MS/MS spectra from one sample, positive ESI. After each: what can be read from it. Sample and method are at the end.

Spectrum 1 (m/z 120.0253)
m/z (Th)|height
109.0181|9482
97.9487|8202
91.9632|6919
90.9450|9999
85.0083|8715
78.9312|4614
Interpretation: Reads as inorganic or metal-containing ion. tR 12.7 min.

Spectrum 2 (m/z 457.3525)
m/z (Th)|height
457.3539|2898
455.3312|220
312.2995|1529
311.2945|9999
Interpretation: Tentative composition C26H49O6+. tR 6.8 min.
Chance of each structure for C26H48O6 [M+H]+: 6-(2-octadecanoyloxyethoxy)-6-oxohexanoic acid, CCCCCCCCCCCCCCCCCC(=O)OCCOC(=O)CCCCC(=O)O 0.40; something else 0.60
Annotated peaks: 457.3539 precursor; 311.2945 C20H39O2+ (loss of C6H10O4)

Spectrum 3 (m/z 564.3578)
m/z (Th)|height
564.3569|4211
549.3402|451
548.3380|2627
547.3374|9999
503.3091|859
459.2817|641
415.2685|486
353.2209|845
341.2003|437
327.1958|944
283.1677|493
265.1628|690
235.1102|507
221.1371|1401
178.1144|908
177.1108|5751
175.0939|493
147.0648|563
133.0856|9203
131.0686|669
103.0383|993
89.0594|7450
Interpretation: C24H50O13, seen as [M+NH4]+; assigned to dodecaethylene glycol, OCCOCCOCCOCCOCCOCCOCCOCCOCCOCCOCCOCCO. Likely class: Organooxygen compounds. tR 2.3 min.
Chance of each structure for C24H50O13 [M+NH4]+: dodecaethylene glycol, OCCOCCOCCOCCOCCOCCOCCOCCOCCOCCOCCOCCO 0.96; something else 0.04
Annotated peaks: 564.3569 precursor; 415.2685 C22H39O7+ (loss of C2H15NO6); 283.1677 C19H23O2+; 265.1628 C12H25O6+ (piece *CCOCCOCCOCCOCCOCCO); 235.1102 C17H15O+; 221.1371 C10H21O5+ (piece *CCOCCOCCOCCOCCO); 177.1108 C8H17O4+ (piece *CCOCCOCCOCCO); 147.0648 C6H11O4+; 133.0856 C6H13O3+ (piece *CCOCCOCCO); 103.0383 C4H7O3+; 89.0594 C4H9O2+ (piece *CCOCCO)

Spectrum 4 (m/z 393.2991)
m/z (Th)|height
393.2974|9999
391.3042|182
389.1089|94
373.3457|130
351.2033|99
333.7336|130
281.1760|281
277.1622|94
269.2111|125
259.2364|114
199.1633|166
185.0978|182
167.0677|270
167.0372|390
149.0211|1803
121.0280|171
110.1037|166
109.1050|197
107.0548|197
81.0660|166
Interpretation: Likely Di(2-ethylhexyl) adipate, CCCCC(CC)COC(=O)CCCCC(=O)OCC(CC)CCCC (C22H42O4, [M+Na]+). Likely class: Fatty Acyls. This ion alone may not settle the call. tR 7.4 min.
Annotated peaks: 393.2974 precursor; 269.2111 C16H29O3+ (loss of C6H13NaO); 167.0677 C7H12NaO3+

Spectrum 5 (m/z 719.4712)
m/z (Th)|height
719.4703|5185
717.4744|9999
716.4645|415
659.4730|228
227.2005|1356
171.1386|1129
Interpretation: Tentative composition C36H72KO11+. This ion alone may not settle the call. tR 6.4 min.

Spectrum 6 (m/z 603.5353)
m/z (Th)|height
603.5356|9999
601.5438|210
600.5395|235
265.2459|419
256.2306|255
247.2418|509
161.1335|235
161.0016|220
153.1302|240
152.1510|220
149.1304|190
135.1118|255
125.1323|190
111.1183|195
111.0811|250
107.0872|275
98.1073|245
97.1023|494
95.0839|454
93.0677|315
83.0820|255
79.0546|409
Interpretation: C39H71O4+; most likely C39H72O5 as [M+H-H2O]+. No structure assigned. tR 11.7 min.

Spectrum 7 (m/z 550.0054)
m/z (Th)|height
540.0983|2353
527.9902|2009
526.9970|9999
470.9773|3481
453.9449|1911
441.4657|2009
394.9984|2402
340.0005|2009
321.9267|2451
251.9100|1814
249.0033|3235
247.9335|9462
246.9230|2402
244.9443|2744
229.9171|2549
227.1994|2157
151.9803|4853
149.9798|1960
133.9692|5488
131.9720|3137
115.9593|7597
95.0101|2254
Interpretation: Reads as inorganic or metal-containing ion. tR 11.3 min.

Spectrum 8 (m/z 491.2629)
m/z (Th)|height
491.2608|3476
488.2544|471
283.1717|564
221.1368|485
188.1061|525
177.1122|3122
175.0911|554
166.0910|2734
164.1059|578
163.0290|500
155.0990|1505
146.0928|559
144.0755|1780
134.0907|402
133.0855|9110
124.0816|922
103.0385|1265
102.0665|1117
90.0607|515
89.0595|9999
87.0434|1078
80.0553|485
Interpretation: By mass alone: 144.0755 C5H10N3O2+, 103.0385 C4H7O3+, 89.0595 C4H9O2+, 87.0434 C4H7O2+. No confident formula. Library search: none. tR 2.7 min.

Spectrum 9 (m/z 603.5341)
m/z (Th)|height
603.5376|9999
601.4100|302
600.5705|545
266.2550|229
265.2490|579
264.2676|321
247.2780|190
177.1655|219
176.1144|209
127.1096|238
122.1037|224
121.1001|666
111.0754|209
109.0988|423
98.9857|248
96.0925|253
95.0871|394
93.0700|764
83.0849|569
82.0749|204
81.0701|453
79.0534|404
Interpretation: By mass alone: 121.1001 C9H13+, 93.0700 C7H9+, 83.0849 C6H11+, 81.0701 C6H9+, 79.0534 C6H7+. No confident formula. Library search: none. tR 10.0 min.

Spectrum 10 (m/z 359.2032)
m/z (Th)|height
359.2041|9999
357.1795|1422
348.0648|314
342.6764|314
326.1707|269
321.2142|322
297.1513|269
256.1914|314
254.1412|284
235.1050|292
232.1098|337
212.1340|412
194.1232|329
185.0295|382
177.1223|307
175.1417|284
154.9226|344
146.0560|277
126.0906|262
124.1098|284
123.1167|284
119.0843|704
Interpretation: By mass alone: 123.1167 C9H15+, 119.0843 C9H11+. No confident formula. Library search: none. tR 3.0 min.

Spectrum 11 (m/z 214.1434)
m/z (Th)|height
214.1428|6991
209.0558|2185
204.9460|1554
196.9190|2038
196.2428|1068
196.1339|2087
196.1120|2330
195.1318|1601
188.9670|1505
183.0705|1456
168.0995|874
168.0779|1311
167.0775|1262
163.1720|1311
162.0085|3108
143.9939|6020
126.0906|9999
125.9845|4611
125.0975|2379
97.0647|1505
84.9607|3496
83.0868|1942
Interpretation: Tentative composition C11H20NO3+. tR 1.1 min.

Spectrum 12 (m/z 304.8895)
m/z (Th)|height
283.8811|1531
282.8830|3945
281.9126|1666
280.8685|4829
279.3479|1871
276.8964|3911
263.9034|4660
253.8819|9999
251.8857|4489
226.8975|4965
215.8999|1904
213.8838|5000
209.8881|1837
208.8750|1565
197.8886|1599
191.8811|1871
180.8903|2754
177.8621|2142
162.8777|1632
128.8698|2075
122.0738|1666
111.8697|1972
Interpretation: Reads as inorganic or metal-containing ion. tR 11.0 min.

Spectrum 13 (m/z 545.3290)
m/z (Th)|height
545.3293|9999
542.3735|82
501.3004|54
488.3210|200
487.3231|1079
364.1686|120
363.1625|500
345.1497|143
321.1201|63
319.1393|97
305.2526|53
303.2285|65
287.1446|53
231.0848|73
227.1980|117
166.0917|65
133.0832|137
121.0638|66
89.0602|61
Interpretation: [M+Na]+ of C26H50O10; a weak lead is CCCCCCCCCCCC(=O)OCCOCCOCCOCCOCCOCCOCC(=O)O or something close to it. tR 4.6 min.
Chance of each structure for C26H50O10 [M+Na]+: CCCCCCCCCCCC(=O)OCCOCCOCCOCCOCCOCCOCC(=O)O 0.65; polysorbate 20, CCCCCCCCCCCC(=O)OCCOCC(OCCO)C1OCC(OCCO)C1OCCO 0.04; something else 0.31
Annotated peaks: 545.3293 precursor; 501.3004 C24H46NaO9+ (loss of C2H4O); 345.1497 C14H26NaO8+; 319.1393 C14H23O8+; 303.2285 C18H32NaO2+; 287.1446 C12H24NaO6+; 231.0848 C10H15O6+; 121.0638 C8H9O+; 89.0602 C4H9O2+

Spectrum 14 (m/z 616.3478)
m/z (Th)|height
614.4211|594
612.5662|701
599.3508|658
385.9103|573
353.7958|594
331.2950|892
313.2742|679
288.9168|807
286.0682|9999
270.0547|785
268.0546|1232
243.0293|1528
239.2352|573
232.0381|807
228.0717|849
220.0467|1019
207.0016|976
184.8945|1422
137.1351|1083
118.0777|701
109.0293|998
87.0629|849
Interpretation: Tentative composition C27H55NO12P+. A better scan would help confirm this. tR 10.1 min.
Annotated peaks: 313.2742 C19H37O3+; 286.0682 C8H17NO8P+; 243.0293 C13H7O5+; 239.2352 C16H31O+; 228.0717 C6H14NO8+

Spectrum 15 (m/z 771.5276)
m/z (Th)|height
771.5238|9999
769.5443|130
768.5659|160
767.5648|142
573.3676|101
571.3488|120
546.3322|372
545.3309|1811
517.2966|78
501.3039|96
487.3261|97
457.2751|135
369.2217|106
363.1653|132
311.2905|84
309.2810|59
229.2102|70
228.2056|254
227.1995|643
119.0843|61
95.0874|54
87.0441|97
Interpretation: Tentative composition C40H76NaO12+. tR 7.4 min.
Annotated peaks: 771.5238 precursor; 487.3261 C26H47O8+; 457.2751 C22H42NaO8+; 363.1653 C16H27O9+; 227.1995 C14H27O2+; 87.0441 C4H7O2+

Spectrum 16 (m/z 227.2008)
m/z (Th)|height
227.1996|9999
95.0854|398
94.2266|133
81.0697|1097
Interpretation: Tentative composition C14H27O2+. May be an in-source fragment. tR 7.8 min.
Annotated peaks: 227.1996 precursor; 95.0854 C7H11+ (loss of C7H16O2); 81.0697 C6H9+ (loss of C8H18O2)

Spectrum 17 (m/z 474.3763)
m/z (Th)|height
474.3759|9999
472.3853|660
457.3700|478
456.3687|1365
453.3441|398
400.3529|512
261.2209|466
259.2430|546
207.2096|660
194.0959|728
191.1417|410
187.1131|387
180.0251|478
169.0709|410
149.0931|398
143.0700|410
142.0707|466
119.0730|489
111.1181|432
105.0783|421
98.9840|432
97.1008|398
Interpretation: Formula candidates: C26H52NO6+ (score 0.53, explains 56%). If right, neutral C26H51NO6, [M+H]+. Assuming C26H52NO6+: main product ions: 456.3687 C26H50NO5+, 207.2096 C15H27+, 191.1417 C13H19O+, 169.0709 C5H13O6+, 143.0700 C7H11O3+, 97.1008 C7H13+. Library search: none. tR 11.8 min.

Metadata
Species: Homo sapiens
Acquired on: maXis
Run details: method: maXis QTOF LC-MS
Dataset: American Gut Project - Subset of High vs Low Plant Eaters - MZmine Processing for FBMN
